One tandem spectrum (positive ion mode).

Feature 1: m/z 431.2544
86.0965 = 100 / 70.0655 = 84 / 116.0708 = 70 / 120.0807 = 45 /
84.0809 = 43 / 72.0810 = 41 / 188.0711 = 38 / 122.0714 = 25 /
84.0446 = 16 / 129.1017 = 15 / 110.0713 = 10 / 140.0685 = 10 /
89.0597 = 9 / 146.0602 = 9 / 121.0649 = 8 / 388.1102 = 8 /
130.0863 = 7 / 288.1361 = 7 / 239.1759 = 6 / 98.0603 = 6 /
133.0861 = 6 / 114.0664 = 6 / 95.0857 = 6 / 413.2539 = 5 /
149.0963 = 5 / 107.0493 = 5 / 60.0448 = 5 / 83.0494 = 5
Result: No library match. No confident formula. By mass alone: 149.0963 C10H13O+, 120.0807 C8H10N+, 116.0708 C5H10NO2+, 98.0603 C5H8NO+, 95.0857 C7H11+, 89.0597 C4H9O2+, 86.0965 C5H12N+, 84.0809 C5H10N+, 84.0446 C4H6NO+, 72.0810 C4H10N+, 70.0655 C4H8N+. tR 147 s.

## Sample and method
Sample origin: Mus musculus
Acquired on: Q Exactive
Preparation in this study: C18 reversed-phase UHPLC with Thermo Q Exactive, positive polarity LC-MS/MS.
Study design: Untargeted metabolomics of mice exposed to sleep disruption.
Treatment: sleep disruption (group not specified)
Method: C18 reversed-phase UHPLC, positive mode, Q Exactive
Strain: C57BL/6N
Dataset: ONR MouseStudy
